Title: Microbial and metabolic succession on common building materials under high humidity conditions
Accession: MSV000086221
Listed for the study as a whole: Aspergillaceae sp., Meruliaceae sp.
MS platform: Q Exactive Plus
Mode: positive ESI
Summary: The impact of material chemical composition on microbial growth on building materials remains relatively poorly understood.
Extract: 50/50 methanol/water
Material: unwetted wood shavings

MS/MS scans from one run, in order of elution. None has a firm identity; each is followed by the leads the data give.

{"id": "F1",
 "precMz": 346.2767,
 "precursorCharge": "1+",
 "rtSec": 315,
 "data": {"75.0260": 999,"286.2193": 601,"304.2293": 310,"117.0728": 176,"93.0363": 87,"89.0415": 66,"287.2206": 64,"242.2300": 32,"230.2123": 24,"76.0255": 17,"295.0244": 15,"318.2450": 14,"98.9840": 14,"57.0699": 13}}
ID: Tentative formulas, best first: C19H40NO2S+ (79% of fragment height). Precursor loses C3H6 to 304.2293.

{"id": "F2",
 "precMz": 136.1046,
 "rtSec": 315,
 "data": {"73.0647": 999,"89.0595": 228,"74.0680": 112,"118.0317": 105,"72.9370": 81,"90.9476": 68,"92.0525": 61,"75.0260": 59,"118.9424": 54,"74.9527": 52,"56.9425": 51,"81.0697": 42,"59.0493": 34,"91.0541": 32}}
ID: Likely 2-(2-Ethoxyethoxy)ethanol, CCOCCOCCO (C6H14O3, [M+H]+). Class: Organooxygen compounds. What was isolated is the M+1 isotope of that ion.

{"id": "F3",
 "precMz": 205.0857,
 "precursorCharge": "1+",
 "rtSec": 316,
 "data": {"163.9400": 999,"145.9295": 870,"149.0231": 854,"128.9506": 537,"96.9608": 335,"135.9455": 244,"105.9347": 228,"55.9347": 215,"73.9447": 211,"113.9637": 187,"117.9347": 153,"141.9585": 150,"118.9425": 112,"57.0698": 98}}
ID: Tentative composition C12H13O3+. Some main peaks are unassigned, so the spectrum may be mixed.

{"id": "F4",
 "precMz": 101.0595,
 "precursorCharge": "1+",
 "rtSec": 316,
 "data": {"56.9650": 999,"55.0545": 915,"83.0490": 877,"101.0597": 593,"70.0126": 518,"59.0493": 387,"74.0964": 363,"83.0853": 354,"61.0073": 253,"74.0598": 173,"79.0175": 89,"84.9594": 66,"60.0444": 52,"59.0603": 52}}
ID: Likely formula C5H8O2 ([M+H]+, ion C5H9O2+).

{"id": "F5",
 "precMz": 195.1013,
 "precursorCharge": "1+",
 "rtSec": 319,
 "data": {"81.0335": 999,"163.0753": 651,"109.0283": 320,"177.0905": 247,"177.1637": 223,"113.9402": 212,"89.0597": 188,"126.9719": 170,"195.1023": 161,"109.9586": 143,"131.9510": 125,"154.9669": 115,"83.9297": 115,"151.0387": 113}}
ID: Likely formula C11H14O3 ([M+H]+, ion C11H15O3+).
Peak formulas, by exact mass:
  m/z 195.1023 C11H15O3+ precursor
  m/z 177.0905 C11H13O2+
  m/z 163.0753 C10H11O2+
  m/z 151.0387 C8H7O3+
  m/z 109.0283 C6H5O2+
  m/z 81.0335 C5H5O+

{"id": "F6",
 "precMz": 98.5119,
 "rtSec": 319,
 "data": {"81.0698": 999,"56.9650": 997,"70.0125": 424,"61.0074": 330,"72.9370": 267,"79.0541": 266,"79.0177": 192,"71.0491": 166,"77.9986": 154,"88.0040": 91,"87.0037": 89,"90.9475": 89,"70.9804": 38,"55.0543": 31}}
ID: No confident match or formula.

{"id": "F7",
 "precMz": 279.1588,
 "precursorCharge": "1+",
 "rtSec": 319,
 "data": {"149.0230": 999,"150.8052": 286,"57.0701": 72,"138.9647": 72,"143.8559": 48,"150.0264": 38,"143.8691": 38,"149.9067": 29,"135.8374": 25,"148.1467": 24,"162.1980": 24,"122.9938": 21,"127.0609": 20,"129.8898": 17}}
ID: Likely formula C16H22O4 ([M+H]+, ion C16H23O4+).
Candidates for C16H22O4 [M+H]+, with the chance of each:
  Dibutyl phthalate, CCCCOC(=O)c1ccccc1C(=O)OCCCC: 44%
  Diisobutyl phthalate, CC(C)COC(=O)c1ccccc1C(=O)OCC(C)C: 9%
  MEHP, CCCCC(CC)COC(=O)c1ccccc1C(=O)O: 4%
  Octyl hydrogen phthalate, CCCCCCCCOC(=O)c1ccccc1C(=O)O: 4%
  not listed: 39%
Peak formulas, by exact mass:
  m/z 149.0230 C8H5O3+
  m/z 57.0701 C4H9+

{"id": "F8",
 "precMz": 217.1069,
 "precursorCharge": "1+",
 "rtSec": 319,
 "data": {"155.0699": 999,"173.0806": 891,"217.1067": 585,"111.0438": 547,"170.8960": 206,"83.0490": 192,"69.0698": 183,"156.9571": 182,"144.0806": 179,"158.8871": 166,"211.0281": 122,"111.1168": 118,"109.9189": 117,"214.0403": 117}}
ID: [M+H]+ of C10H16O5; a weak lead is Lactone G (AA-DEG), O=C1CCCCC(=O)OCCOCCO1 or something close to it.
Candidates, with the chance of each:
  Lactone G (AA-DEG), O=C1CCCCC(=O)OCCOCCO1 as [M+H]+: 45%
  bis(2-hydroxyethyl) hexanedioate, O=C(CCCCC(=O)OCCO)OCCO as [M+H-H2O]+: 7%
  6-[2-(2-hydroxyethoxy)ethoxy]-6-oxohexanoic acid, O=C(O)CCCCC(=O)OCCOCCO as [M+H-H2O]+: 6%
  not listed: 42%
Peak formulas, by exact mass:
  m/z 217.1067 C10H17O5+ precursor
  m/z 173.0806 C8H13O4+
  m/z 155.0699 C8H11O3+
  m/z 111.1168 C8H15+
  m/z 111.0438 C6H7O2+
  m/z 83.0490 C5H7O+
  m/z 69.0698 C5H9+

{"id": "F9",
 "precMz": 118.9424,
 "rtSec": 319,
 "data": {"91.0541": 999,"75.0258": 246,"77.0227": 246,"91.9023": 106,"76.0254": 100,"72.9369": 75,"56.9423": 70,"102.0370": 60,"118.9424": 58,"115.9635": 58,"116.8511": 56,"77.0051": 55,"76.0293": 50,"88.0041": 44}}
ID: Unassigned.

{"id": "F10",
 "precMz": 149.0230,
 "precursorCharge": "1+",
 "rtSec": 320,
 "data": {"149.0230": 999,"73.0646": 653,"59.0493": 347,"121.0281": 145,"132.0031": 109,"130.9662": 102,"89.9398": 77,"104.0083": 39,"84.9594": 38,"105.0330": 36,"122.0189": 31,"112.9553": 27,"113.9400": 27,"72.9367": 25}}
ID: Tentative composition C8H5O3+. This ion alone may not settle the call.

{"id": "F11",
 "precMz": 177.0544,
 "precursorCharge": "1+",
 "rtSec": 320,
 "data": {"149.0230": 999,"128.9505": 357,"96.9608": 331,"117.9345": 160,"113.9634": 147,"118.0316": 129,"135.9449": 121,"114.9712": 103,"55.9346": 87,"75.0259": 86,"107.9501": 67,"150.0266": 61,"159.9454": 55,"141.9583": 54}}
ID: [M+H-H2O]+ of C10H10O4; probably Monoethyl phthalate, CCOC(=O)c1ccccc1C(=O)O or a near isomer. Some main peaks are unassigned, so the spectrum may be mixed.

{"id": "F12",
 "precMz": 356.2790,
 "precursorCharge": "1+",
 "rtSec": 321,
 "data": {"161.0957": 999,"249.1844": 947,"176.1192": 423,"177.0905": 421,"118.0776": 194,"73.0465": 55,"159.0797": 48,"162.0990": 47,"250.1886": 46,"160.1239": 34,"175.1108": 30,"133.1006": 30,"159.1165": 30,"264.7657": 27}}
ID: Tentatively 1,4-bis(2-tert-butylperoxypropan-2-yl)benzene, CC(C)(C)OOC(C)(C)c1ccc(C(C)(C)OOC(C)(C)C)cc1 (C20H34O4, [M+NH4]+).
Candidates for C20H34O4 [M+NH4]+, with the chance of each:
  1,4-bis(2-tert-butylperoxypropan-2-yl)benzene, CC(C)(C)OOC(C)(C)c1ccc(C(C)(C)OOC(C)(C)C)cc1: 57%
  not listed: 43%
Peak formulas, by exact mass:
  m/z 177.0905 C11H13O2+
  m/z 176.1192 C12H16O+•
  m/z 161.0957 C11H13O+
  m/z 159.0797 C11H11O+
  m/z 118.0776 C9H10+•

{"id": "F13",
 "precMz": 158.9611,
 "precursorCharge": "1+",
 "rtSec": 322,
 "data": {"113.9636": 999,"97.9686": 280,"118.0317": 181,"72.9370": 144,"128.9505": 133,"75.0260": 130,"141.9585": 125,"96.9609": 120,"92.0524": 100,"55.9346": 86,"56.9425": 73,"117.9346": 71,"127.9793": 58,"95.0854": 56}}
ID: Likely inorganic or metal-containing ion.

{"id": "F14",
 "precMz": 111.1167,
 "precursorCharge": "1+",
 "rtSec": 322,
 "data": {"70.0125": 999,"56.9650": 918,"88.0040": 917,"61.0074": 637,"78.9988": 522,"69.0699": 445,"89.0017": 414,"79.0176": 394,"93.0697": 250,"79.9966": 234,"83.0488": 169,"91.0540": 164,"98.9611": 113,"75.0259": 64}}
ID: Tentative composition C8H15+. Possibly formed in the source. Some main peaks are unassigned, so the spectrum may be mixed.

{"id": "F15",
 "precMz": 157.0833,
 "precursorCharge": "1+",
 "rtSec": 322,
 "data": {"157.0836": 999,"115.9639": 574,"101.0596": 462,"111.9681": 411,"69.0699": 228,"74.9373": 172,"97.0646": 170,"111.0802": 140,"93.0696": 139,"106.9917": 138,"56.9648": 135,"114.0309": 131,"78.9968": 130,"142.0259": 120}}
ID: Tentative composition C6H14NaO3+. This ion alone may not settle the call.
